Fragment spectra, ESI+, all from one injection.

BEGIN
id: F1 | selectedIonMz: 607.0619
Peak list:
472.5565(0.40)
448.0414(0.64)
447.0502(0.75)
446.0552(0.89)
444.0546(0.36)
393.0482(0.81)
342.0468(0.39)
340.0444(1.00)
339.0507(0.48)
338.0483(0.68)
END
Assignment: Reads as inorganic or metal-containing ion. A better scan would help confirm this. Estimated probability 0.75. Retention 22 s.

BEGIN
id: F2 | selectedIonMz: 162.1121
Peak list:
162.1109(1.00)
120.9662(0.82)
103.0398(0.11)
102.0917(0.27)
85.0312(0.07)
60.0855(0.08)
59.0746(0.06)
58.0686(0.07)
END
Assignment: Mass differences fit C3H9N to 103.0398, C2H4O2 to 102.0917. By mass alone: 103.0398 C4H7O3+, 102.0917 C5H12NO+. No formula scored well. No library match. Retention 23 s.

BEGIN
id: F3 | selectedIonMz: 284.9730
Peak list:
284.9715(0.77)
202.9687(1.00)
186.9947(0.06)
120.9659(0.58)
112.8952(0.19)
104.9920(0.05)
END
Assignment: Reads as inorganic or metal-containing ion. Estimated probability 0.80. Retention 23 s.

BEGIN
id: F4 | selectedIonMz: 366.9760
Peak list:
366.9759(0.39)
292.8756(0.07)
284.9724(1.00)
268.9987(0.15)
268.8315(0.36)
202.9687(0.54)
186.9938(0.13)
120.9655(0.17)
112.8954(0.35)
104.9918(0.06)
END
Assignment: Reads as inorganic or metal-containing ion. Estimated probability 0.80. Retention 24 s.

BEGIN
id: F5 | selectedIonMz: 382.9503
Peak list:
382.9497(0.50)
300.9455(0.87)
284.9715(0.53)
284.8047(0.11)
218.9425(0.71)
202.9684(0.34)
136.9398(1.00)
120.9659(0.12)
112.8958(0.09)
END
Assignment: Reads as inorganic or metal-containing ion. Estimated probability 0.80. Retention 24 s.

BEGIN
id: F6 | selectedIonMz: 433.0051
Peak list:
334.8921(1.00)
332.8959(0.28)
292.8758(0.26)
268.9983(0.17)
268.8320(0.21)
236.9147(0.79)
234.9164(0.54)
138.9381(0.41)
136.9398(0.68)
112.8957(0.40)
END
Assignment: Reads as inorganic or metal-containing ion. Estimated probability 0.80. Retention 24 s.

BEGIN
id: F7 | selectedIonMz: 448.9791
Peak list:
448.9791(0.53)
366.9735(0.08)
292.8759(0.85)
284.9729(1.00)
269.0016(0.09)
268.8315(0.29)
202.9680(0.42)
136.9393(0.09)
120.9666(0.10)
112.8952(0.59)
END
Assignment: Reads as inorganic or metal-containing ion. Estimated probability 0.80. Retention 24 s.

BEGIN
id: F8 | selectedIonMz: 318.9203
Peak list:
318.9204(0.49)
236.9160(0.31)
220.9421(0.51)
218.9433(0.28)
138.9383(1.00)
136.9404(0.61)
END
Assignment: Reads as inorganic or metal-containing ion. Estimated probability 0.80. Retention 25 s.

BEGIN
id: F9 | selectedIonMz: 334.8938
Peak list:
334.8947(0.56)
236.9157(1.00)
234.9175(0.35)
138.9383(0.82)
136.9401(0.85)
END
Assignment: Reads as inorganic or metal-containing ion. Estimated probability 0.80. Retention 26 s.

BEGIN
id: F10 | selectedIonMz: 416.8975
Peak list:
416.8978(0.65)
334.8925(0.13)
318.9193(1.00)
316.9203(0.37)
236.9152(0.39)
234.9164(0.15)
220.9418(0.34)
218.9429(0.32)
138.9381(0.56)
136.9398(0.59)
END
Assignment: Reads as inorganic or metal-containing ion. Estimated probability 0.80. Retention 26 s.

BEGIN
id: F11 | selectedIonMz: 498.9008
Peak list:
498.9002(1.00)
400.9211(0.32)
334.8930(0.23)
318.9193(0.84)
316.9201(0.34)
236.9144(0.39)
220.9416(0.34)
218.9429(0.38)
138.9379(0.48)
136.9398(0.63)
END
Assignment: Reads as inorganic or metal-containing ion. Estimated probability 0.80. Retention 26 s.

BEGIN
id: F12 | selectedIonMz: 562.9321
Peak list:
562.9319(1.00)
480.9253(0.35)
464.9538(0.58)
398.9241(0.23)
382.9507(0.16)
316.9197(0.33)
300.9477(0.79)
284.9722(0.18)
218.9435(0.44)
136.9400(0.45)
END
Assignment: Reads as inorganic or metal-containing ion. Estimated probability 0.80. Retention 26 s.

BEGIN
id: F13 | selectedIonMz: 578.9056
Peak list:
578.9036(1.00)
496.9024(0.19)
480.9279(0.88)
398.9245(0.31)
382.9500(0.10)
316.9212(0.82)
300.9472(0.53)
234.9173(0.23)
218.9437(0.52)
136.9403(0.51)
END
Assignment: Reads as inorganic or metal-containing ion. Estimated probability 0.80. Retention 26 s.

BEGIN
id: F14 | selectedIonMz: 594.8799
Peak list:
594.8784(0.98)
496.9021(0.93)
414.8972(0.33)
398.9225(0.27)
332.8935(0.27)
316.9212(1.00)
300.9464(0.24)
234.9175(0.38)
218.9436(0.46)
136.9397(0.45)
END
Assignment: Reads as inorganic or metal-containing ion. Estimated probability 0.80. Retention 27 s.

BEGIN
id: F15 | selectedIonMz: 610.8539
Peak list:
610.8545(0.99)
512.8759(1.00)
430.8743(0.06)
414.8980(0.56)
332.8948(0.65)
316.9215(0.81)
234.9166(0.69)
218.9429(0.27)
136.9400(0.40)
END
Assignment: Reads as inorganic or metal-containing ion. Estimated probability 0.80. Retention 27 s.

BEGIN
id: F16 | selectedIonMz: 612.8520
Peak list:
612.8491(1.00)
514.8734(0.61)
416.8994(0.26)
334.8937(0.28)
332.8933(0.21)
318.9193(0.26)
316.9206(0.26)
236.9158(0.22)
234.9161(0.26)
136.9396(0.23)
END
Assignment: Reads as inorganic or metal-containing ion. Estimated probability 0.80. Retention 27 s.

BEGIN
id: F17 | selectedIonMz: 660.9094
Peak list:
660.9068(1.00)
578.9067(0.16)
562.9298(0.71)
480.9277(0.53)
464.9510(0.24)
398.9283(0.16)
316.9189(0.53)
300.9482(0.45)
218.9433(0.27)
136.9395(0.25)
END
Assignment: Reads as inorganic or metal-containing ion. Estimated probability 0.80. Retention 27 s.

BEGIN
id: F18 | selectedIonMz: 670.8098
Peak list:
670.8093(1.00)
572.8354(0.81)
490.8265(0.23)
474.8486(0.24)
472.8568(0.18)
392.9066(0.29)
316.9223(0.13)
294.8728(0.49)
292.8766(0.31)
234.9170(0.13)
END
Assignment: Reads as inorganic or metal-containing ion. Estimated probability 0.80. Retention 27 s.

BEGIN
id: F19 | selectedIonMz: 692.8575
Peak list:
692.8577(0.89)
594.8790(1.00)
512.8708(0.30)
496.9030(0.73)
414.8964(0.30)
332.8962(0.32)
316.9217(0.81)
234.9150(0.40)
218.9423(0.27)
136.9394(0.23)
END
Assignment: Reads as inorganic or metal-containing ion. Estimated probability 0.80. Retention 27 s.

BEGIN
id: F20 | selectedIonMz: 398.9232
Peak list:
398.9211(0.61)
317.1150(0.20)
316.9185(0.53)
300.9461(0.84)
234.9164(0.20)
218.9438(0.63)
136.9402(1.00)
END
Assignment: Reads as inorganic or metal-containing ion. Estimated probability 0.80. Retention 29 s.

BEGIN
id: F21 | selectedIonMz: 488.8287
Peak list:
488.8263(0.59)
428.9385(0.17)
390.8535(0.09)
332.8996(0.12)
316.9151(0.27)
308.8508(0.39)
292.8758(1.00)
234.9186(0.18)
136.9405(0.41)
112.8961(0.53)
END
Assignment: Reads as inorganic or metal-containing ion. Estimated probability 0.80. Retention 29 s.

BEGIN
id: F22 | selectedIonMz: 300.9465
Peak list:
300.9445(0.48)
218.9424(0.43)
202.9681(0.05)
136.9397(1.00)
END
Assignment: Reads as inorganic or metal-containing ion. Estimated probability 0.80. Retention 31 s.

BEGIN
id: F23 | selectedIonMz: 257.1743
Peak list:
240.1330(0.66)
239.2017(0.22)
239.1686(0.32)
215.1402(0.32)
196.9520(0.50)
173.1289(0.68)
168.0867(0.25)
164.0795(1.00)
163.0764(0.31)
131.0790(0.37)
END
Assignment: Ion formula probably C14H25O4+. The call may need more than this one scan. Some main peaks are unassigned, so the spectrum may be mixed. Retention 33 s.

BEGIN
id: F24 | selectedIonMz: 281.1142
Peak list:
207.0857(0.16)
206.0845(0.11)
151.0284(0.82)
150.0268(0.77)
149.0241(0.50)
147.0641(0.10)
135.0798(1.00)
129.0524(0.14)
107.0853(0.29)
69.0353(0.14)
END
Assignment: By mass alone: 107.0853 C8H11+. Tentative formulas, best first: C13H17N2O5+ (score 0.08, explains 63%). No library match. Retention 34 s.

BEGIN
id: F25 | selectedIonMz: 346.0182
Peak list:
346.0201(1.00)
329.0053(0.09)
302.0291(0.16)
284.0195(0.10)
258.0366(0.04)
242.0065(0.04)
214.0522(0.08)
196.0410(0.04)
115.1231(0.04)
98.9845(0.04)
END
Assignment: Reads as metal adduct ion. Estimated probability 0.65. Retention 34 s.

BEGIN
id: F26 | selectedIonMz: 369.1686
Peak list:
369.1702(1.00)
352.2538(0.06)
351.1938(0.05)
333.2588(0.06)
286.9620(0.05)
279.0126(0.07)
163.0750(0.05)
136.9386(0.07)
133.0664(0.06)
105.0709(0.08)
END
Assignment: Ion formula probably C22H25O5+. Retention 34 s.

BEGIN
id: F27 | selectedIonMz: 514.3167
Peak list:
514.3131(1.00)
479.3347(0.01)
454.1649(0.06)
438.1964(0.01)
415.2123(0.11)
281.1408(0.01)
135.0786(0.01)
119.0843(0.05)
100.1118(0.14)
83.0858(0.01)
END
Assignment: By mass alone: 100.1118 C6H14N+, 83.0858 C6H11+. No formula scored well. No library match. Retention 37 s.

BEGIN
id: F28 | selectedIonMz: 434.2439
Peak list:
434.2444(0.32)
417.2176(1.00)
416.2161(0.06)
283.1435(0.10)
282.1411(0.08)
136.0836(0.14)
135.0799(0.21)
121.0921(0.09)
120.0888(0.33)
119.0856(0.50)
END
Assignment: Mass differences fit NH3 to 417.2176. Tentative formulas, best first: C26H32N3O3+ (score 0.88, explains 78%). The first would be C26H31N3O3 as [M+H]+. If C26H32N3O3+: fragment formulas: 417.2176 C26H29N2O3+, 283.1435 C17H19N2O2+, 135.0799 C9H11O+, 119.0856 C9H11+. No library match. Retention 39 s.

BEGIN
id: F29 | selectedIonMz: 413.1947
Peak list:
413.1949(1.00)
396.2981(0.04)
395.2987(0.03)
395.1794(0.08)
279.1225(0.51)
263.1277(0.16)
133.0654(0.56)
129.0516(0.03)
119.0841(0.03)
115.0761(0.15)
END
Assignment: C24H29O6+; most likely C24H28O6 as [M+H]+. No structure assigned. Estimated probability 0.88. Retention 49 s.
Fragment ions: m/z 115.0761 C6H11O2+ | m/z 133.0654 C9H9O+ | m/z 263.1277 C15H19O4+ (C9H10O2 lost) | m/z 279.1225 C15H19O5+ (C9H10O lost) | m/z 413.1949 C24H29O6+ (precursor)

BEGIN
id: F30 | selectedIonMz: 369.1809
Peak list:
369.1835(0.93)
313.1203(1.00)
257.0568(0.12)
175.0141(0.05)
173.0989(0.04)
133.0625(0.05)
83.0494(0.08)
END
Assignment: Ion formula probably C21H25N2O4+. Estimated probability 0.73. Retention 51 s.
Fragment ions: m/z 83.0494 C5H7O+ | m/z 257.0568 C13H9N2O4+ (C8H16 lost) | m/z 313.1203 C17H17N2O4+ (C4H8 lost) | m/z 369.1835 C21H25N2O4+ (precursor)

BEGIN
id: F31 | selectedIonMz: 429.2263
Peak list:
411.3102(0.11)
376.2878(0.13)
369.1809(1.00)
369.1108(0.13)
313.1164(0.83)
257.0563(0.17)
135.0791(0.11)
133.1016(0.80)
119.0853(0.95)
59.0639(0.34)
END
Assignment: By mass alone: 133.1016 C10H13+, 119.0853 C9H11+. No formula scored well. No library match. Retention 52 s.

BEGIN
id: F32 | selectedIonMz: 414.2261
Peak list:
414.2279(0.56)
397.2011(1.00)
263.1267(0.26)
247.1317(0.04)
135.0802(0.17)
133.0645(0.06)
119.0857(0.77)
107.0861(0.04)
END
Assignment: C24H32NO5+; most likely C24H28O5 as [M+NH4]+. No structure assigned. Estimated probability 0.88. Retention 54 s.
Fragment ions: m/z 107.0861 C8H11+ | m/z 119.0857 C9H11+ | m/z 133.0645 C9H9O+ | m/z 135.0802 C9H11O+ | m/z 247.1317 C15H19O3+ (C9H13NO2 lost) | m/z 263.1267 C15H19O4+ (C9H13NO lost) | m/z 397.2011 C24H29O5+ (NH3 lost) | m/z 414.2279 C24H32NO5+ (precursor)

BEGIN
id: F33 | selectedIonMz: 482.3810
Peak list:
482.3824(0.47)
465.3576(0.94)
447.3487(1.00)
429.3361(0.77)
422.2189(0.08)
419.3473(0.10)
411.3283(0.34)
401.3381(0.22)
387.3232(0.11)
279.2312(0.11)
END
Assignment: C28H52NO5+; most likely C28H48O5 as [M+NH4]+. No structure assigned. Estimated probability 0.83. Retention 54 s.
Fragment ions: m/z 279.2312 C18H31O2+ | m/z 387.3232 C26H43O2+ (C2H9NO3 lost) | m/z 411.3283 C28H43O2+ (H9NO3 lost) | m/z 429.3361 C28H45O3+ (2 H2O + NH3 lost) | m/z 447.3487 C28H47O4+ (H2O + NH3 lost) | m/z 465.3576 C28H49O5+ (NH3 lost) | m/z 482.3824 C28H52NO5+ (precursor)

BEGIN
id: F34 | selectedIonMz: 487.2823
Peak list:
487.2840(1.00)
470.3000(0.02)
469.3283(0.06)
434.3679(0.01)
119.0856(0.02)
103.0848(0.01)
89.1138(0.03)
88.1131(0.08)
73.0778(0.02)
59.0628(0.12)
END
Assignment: By mass alone: 119.0856 C9H11+, 88.1131 C5H14N+. No formula scored well. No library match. Retention 54 s.

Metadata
Study design: Tibialis anterior muscle from wild type mice and mdx/mTR mice, a model of muscular dystrophy, was profiled by metabolomics and shotgun lipidomics. The two genotype groups (6 mice each) are compared.
Method: positive mode
Run type: pooled QC
Title: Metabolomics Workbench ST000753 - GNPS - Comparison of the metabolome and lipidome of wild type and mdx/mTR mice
Tags: Metabolomics Workbench, ST000753, MS analysis
MassIVE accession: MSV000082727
